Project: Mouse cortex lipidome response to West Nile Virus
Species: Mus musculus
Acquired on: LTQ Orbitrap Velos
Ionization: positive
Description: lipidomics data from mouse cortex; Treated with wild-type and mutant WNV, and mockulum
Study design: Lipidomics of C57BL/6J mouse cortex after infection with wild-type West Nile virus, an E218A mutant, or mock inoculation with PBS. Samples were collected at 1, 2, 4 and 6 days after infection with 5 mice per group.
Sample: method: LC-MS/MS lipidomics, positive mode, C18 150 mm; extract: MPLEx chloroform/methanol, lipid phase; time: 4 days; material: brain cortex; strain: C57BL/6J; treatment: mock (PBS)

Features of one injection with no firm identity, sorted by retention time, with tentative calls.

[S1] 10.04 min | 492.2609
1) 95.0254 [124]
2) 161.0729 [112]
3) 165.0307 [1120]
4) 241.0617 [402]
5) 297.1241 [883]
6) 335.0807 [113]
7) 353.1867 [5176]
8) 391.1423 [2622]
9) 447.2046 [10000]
Neutral losses: C2H7N to 447.2046. Ranked ion formulas (unconfirmed): C23H44NO6P2+, score 0.46. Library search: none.

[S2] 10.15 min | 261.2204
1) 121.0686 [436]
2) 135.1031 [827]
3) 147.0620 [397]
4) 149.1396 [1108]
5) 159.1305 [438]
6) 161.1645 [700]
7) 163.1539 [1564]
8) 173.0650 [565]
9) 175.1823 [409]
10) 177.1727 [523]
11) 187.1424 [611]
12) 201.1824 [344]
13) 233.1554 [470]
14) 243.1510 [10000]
Composition C18H29O+; not identified further. A better scan would help confirm this. Some main peaks are unassigned, so the spectrum may be mixed.

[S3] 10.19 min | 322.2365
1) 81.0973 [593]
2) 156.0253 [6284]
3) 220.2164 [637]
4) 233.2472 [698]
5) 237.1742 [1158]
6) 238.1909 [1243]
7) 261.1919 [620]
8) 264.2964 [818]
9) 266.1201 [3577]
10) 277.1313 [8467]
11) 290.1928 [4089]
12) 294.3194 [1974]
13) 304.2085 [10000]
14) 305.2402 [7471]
Best ion formula, uncertain: C19H32NO3+. Some main peaks are unassigned, so the spectrum may be mixed.

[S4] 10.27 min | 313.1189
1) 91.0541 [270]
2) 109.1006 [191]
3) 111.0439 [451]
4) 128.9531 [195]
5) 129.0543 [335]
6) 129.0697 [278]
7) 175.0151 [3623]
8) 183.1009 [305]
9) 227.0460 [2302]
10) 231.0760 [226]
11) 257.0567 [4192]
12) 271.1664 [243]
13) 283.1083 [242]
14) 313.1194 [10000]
Neutral losses: C4H8 to 257.0567. Fragments with one fitting formula: 129.0697 C10H9+, 129.0543 C6H9O3+, 111.0439 C6H7O2+, 91.0541 C7H7+. Ranked ion formulas (unconfirmed): C15H22O5P+, score 0.43. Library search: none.

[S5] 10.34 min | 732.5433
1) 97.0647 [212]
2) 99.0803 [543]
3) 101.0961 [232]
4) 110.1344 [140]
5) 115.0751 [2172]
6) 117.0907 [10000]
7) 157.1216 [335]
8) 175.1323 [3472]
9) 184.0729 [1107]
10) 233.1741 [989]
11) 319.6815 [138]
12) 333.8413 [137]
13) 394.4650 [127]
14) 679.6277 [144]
Likely PPG (12), CC(O)COC(C)COC(C)COC(C)COC(C)COC(C)COC(C)COC(C)COC(C)COC(C)COC(C)COC(C)CO (C36H74O13, [M+NH4]+). Likely class: Organooxygen compounds.
Chance of each structure for C36H74O13 [M+NH4]+: PPG (12), CC(O)COC(C)COC(C)COC(C)COC(C)COC(C)COC(C)COC(C)COC(C)COC(C)COC(C)COC(C)CO (0.88); other (0.12)
Peak formulas, by exact mass: 99.0803 C6H11O+; 115.0751 C6H11O2+; 117.0907 C6H13O2+; 175.1323 C9H19O3+; 184.0729 C9H12O4+•; 233.1741 C12H25O4+

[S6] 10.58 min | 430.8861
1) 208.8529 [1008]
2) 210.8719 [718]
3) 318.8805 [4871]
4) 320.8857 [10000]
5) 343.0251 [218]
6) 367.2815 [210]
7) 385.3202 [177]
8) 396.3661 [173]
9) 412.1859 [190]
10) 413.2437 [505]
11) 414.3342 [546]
Reads as inorganic or metal-containing ion. A better scan would help confirm this.

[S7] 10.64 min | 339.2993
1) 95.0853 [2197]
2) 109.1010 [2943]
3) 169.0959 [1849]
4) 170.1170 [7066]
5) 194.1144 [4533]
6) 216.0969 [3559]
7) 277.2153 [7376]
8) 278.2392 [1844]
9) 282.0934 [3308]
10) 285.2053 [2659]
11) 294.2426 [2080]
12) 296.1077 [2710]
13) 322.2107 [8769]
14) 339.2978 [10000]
Best ion formula, uncertain: C20H39N2O2+. A better scan would help confirm this.

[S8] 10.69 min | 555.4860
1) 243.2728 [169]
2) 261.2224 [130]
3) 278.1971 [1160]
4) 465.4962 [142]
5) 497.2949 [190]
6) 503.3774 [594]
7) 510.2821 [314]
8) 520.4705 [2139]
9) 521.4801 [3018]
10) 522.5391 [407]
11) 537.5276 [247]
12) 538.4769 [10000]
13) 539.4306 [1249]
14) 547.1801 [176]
Best ion formula, uncertain: C36H63N2O2+. This ion alone may not settle the call.

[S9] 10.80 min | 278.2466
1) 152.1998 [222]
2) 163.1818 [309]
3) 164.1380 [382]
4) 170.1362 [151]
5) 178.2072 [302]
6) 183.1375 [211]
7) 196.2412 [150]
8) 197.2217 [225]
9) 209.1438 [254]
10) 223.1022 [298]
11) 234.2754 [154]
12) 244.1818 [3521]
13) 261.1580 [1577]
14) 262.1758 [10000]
Composition C18H32NO+; not identified further. A better scan would help confirm this. Some main peaks are unassigned, so the spectrum may be mixed.

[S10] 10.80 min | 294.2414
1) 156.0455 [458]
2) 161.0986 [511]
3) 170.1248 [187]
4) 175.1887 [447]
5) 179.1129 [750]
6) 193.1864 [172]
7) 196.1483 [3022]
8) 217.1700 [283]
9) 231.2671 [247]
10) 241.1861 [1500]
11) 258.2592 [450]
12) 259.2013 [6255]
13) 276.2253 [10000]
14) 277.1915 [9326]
Best ion formula, uncertain: C18H32NO2+. Some main peaks are unassigned, so the spectrum may be mixed.

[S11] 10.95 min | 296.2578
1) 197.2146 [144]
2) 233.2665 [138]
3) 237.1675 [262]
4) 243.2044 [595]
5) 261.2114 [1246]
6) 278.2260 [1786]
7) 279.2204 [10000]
Composition C18H34NO2+; not identified further. A better scan would help confirm this.

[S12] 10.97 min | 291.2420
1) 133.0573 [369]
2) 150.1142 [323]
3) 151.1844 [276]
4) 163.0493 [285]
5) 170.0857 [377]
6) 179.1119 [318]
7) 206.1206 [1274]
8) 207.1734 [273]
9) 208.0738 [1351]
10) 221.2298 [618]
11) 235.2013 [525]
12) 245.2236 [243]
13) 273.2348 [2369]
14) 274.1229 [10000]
Composition C18H31N2O+; not identified further. A better scan would help confirm this. Some main peaks are unassigned, so the spectrum may be mixed.

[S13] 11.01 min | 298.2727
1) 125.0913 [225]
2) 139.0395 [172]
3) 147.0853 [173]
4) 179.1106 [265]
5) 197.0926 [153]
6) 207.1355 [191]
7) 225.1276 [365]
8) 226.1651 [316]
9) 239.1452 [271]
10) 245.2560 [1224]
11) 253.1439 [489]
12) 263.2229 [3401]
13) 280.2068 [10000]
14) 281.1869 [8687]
Composition C18H36NO2+; not identified further. A better scan would help confirm this. Some main peaks are unassigned, so the spectrum may be mixed.

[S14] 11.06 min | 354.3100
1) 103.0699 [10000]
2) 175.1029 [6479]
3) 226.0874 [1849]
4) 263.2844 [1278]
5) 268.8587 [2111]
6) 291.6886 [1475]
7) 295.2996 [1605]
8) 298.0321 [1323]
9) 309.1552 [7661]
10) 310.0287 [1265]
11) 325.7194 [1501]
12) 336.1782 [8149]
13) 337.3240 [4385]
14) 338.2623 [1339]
Best ion formula, uncertain: C20H40N3O2+. A better scan would help confirm this. Some main peaks are unassigned, so the spectrum may be mixed.

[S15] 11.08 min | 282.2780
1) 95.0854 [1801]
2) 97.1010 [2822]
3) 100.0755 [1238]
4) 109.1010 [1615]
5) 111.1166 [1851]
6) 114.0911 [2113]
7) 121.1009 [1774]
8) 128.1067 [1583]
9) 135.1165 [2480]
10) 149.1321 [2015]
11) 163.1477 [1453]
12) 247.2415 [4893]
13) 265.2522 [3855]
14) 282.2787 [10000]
A weak lead: FA 18:1 amide, C18H35NO, [M+H]+.
Peak formulas, by exact mass: 95.0854 C7H11+ (loss of C11H25NO); 97.1010 C7H13+ (loss of C11H23NO); 100.0755 C5H10NO+ (loss of C13H26); 109.1010 C8H13+ (loss of C10H23NO); 111.1166 C8H15+ (loss of C10H21NO); 114.0911 C6H12NO+ (loss of C12H24); 121.1009 C9H13+ (loss of C9H23NO); 128.1067 C7H14NO+ (loss of C11H22); 135.1165 C10H15+ (loss of C8H21NO); 149.1321 C11H17+ (loss of C7H19NO); 247.2415 C18H31+ (loss of H2O + NH3); 265.2522 C18H33O+ (loss of NH3); 282.2787 C18H36NO+ precursor

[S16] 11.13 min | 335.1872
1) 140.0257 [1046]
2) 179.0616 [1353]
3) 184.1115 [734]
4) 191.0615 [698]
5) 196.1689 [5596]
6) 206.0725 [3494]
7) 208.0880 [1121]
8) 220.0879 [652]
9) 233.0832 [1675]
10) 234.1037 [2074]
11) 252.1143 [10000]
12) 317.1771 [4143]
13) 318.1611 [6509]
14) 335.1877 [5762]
Ion C19H28ClN2O+, likely [M+H]+ of C19H27ClN2O; structure open.
Peak formulas, by exact mass: 140.0257 C7H7ClN+ (loss of C12H21NO); 179.0616 C11H12Cl+ (loss of C8H16N2O); 184.1115 C13H14N+ (loss of C6H14ClNO); 191.0615 C12H12Cl+ (loss of C7H16N2O); 196.1689 C12H22NO+ (loss of C7H6ClN); 206.0725 C12H13ClN+ (loss of C7H15NO); 208.0880 C12H15ClN+ (loss of C7H13NO); 220.0879 C13H15ClN+ (loss of C6H13NO); 233.0832 C13H14ClN2+ (loss of C6H14O); 234.1037 C14H17ClN+ (loss of C5H11NO); 252.1143 C14H19ClNO+ (loss of C5H9N); 317.1771 C19H26ClN2+ (loss of H2O); 318.1611 C19H25ClNO+ (loss of NH3); 335.1877 C19H28ClN2O+ precursor

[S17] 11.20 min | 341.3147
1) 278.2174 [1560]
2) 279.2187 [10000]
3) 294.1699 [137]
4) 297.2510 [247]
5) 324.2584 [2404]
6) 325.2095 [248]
Best ion formula, uncertain: C20H41N2O2+. Some main peaks are unassigned, so the spectrum may be mixed.

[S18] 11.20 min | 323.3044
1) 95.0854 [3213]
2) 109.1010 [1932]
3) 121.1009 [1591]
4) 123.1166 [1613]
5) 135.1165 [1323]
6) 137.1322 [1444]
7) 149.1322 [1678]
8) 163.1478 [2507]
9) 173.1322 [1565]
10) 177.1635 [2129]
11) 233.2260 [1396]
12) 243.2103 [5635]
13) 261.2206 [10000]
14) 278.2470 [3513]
Neutral losses: C2H7N to 278.2470. Fragments with one fitting formula: 163.1478 C12H19+, 149.1322 C11H17+, 137.1322 C10H17+, 135.1165 C10H15+, 123.1166 C9H15+, 121.1009 C9H13+, 109.1010 C8H13+, 95.0854 C7H11+. Ranked ion formulas (unconfirmed): C20H39N2O+, score 0.23. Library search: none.

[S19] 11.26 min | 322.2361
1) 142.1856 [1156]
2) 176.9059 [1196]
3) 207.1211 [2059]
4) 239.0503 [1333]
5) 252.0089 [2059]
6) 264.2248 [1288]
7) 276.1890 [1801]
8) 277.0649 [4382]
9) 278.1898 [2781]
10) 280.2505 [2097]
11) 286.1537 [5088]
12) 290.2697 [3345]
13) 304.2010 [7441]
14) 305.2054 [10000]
Best ion formula, uncertain: C19H32NO3+.

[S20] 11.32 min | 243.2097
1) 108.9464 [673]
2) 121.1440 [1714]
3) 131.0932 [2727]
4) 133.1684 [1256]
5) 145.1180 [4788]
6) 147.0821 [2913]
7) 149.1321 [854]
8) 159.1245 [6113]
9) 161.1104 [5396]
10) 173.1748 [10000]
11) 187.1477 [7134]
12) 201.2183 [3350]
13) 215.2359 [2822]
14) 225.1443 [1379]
Neutral losses: C4H8 to 187.1477. Fragments with one fitting formula: 149.1321 C11H17+. No confident formula. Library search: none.

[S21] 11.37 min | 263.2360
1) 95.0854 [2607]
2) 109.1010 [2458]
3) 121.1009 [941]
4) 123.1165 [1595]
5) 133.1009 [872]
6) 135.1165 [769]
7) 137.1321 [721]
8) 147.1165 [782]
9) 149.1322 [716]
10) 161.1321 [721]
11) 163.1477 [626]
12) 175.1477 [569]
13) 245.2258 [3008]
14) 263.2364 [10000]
Composition C18H31O+; not identified further. Likely class: Fatty Acyls.
Peak formulas, by exact mass: 95.0854 C7H11+ (loss of C11H20O); 109.1010 C8H13+ (loss of C10H18O); 121.1009 C9H13+ (loss of C9H18O); 123.1165 C9H15+ (loss of C9H16O); 133.1009 C10H13+ (loss of C8H18O); 135.1165 C10H15+ (loss of C8H16O); 137.1321 C10H17+ (loss of C8H14O); 147.1165 C11H15+ (loss of C7H16O); 149.1322 C11H17+ (loss of C7H14O); 161.1321 C12H17+ (loss of C6H14O); 163.1477 C12H19+ (loss of C6H12O); 175.1477 C13H19+ (loss of C5H12O); 245.2258 C18H29+ (loss of H2O); 263.2364 C18H31O+ precursor

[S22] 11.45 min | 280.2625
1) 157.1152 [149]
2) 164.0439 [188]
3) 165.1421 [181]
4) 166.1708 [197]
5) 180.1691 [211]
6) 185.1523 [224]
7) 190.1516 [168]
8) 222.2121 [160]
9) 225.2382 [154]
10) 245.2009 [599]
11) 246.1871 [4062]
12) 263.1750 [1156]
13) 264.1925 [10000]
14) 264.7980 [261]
Composition C18H34NO+; not identified further. A better scan would help confirm this. Some main peaks are unassigned, so the spectrum may be mixed.

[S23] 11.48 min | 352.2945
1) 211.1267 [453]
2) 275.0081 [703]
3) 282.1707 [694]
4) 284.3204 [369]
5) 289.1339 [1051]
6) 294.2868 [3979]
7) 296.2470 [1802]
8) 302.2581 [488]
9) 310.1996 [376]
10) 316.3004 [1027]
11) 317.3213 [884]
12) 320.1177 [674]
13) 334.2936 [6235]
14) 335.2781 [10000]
Best ion formula, uncertain: C20H38N3O2+. A better scan would help confirm this. Some main peaks are unassigned, so the spectrum may be mixed.

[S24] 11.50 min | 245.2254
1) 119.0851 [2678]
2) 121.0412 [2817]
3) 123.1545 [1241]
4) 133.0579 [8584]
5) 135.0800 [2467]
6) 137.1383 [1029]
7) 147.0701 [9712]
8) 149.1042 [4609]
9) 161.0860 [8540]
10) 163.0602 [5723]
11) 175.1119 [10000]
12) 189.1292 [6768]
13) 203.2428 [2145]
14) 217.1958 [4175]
Composition C18H29+; not identified further. A better scan would help confirm this. Some main peaks are unassigned, so the spectrum may be mixed.

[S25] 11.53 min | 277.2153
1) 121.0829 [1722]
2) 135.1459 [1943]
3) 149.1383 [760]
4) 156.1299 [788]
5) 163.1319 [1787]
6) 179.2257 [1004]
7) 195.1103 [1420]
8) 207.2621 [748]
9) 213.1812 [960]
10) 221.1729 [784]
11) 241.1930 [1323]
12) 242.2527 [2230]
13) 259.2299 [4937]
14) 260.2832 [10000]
Best ion formula, uncertain: C18H29O2+. A better scan would help confirm this. Some main peaks are unassigned, so the spectrum may be mixed.

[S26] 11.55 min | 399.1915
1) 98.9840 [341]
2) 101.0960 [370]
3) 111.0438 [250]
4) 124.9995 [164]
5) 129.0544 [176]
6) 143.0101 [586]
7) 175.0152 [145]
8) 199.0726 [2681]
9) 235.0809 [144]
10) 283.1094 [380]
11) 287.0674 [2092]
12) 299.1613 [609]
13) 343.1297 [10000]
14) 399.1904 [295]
Neutral losses: C4H8 to 343.1297. Ranked ion formulas (unconfirmed): C20H32O6P+, score 0.59; C25H28NaO3+, score 0.09. If right, neutral C20H31O6P, [M+H]+. Assuming C20H32O6P+: fragment formulas: 343.1297 C16H24O6P+, 299.1613 C12H28O6P+, 287.0674 C12H16O6P+, 199.0726 C6H16O5P+, 143.0101 C2H8O5P+. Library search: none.

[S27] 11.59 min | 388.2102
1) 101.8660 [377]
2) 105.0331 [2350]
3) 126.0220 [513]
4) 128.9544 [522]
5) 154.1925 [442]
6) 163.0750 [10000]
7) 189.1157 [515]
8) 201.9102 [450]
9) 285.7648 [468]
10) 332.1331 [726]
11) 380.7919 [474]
Composition C22H30NO5+; not identified further. A better scan would help confirm this.
Peak formulas, by exact mass: 105.0331 C7H5O+; 163.0750 C10H11O2+

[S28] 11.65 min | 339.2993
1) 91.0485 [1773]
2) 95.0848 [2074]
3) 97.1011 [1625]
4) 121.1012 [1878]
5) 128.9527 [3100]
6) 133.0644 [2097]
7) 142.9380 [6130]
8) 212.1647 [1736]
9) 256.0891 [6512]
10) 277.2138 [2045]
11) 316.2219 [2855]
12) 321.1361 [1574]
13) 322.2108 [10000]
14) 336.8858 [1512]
Best ion formula, uncertain: C20H39N2O2+. A better scan would help confirm this.

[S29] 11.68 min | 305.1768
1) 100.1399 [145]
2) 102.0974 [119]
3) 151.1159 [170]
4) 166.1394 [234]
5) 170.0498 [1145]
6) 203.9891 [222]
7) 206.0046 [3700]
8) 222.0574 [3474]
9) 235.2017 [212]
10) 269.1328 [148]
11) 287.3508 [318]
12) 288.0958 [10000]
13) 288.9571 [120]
Composition C18H26ClN2+; not identified further. A better scan would help confirm this. Some main peaks are unassigned, so the spectrum may be mixed.
